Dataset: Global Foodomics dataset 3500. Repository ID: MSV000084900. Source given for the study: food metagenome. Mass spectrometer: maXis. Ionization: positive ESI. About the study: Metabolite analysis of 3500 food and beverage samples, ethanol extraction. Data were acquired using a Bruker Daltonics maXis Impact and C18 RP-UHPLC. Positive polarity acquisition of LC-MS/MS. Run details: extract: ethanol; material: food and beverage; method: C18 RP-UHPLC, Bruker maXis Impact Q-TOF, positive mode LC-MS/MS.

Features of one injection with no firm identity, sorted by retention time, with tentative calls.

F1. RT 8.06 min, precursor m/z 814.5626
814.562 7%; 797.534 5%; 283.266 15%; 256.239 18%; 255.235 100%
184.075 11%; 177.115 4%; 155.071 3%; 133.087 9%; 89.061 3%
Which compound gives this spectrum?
Tentative composition C40H80NO15+.
Candidates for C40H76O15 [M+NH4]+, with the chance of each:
CCCCCCCCCCCCCC(=O)OCCOCCOCCOCCOCCOCCOCCOCCOCCOCCOC(=O)CCCCC(=O)O (in silico), p=0.16
something else, p=0.84

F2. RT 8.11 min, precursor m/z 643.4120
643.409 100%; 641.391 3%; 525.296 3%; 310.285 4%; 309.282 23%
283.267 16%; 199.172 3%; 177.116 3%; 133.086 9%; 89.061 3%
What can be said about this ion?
Small ions: 89.061 C4H9O2+. Formula: undetermined. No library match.

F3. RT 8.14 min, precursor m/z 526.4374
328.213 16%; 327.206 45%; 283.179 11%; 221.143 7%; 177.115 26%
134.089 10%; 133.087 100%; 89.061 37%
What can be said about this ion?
Ion formula C27H60NO8+; adduct and structure open. Class: Organooxygen compounds. This scan alone may not settle the call.

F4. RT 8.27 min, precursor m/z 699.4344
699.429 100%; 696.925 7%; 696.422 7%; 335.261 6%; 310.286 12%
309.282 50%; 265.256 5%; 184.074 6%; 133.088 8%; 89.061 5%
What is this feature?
Small ions: 89.061 C4H9O2+. Formula: undetermined. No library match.

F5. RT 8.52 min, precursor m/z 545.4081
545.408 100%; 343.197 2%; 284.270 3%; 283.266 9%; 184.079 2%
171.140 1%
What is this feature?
Tentative composition C28H58NaO8+. Another ion of the same compound would help confirm this.

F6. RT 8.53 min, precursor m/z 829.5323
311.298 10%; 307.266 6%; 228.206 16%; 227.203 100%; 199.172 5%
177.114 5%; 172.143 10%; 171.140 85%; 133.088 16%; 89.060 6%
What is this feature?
Small ions: 171.140 C10H19O2+, 89.060 C4H9O2+. Formula: undetermined. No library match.

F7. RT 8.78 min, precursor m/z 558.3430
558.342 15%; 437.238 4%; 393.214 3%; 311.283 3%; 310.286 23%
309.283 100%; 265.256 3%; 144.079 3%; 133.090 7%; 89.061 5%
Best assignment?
Small ions: 89.061 C4H9O2+. Ranked ion formulas (unconfirmed): C32H48NO7+, score 0.17. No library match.

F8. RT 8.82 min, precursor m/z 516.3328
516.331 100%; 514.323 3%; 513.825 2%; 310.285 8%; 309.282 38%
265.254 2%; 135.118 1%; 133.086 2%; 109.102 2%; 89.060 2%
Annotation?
Ranked ion formulas (unconfirmed): C30H46NO6+, score 0.50. Assuming C30H46NO6+: fragments: 309.282 C20H37O2+, 265.254 C18H33O+. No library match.

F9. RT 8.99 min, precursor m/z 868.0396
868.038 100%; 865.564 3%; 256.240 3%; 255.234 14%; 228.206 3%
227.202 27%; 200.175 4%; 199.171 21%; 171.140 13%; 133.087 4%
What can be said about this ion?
Small ions: 171.140 C10H19O2+. Formula: undetermined. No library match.

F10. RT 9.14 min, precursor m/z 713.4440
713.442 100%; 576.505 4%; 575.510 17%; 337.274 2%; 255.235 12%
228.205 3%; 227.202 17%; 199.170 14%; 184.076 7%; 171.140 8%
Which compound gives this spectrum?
Small ions: 171.140 C10H19O2+. Formula: undetermined. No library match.

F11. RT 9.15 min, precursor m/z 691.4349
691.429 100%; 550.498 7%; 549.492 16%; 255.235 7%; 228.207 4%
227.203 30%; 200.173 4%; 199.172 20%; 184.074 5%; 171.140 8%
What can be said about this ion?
Ion C39H64O8P+, likely [M+H]+ of C39H63O8P; structure open. Class: Glycerophospholipids. This scan alone may not settle the call.

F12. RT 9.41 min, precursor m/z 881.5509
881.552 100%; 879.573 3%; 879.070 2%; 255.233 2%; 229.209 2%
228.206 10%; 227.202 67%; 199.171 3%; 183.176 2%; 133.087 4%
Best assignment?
Tentative composition C46H82NaO14+. Another ion of the same compound would help confirm this.

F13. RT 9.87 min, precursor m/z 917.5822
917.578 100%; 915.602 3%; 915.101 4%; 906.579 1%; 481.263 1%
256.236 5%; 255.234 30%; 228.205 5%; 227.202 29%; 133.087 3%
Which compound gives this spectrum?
Tentative composition C47H86N2O13P+. Another ion of the same compound would help confirm this.

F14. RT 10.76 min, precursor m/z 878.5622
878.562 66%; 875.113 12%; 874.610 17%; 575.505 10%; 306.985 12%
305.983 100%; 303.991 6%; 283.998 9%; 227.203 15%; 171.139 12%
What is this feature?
Tentatively the lipid PC 44:12 (C52H80NO8P, [M+H]+). This scan alone may not settle the call.

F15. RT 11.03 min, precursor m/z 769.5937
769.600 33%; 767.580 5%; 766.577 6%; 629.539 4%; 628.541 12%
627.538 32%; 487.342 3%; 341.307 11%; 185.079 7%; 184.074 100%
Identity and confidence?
Probably SM 38:4;O3, C43H81N2O7P, as [M+H]+.

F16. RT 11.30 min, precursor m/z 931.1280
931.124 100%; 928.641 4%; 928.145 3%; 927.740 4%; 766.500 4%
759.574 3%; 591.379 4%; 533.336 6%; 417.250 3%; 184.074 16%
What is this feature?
Formula: undetermined. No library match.

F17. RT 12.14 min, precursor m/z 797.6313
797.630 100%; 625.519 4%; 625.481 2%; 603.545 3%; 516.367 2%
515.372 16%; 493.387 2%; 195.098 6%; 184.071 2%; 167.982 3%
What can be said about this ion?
Tentative composition C48H86NaO7+.
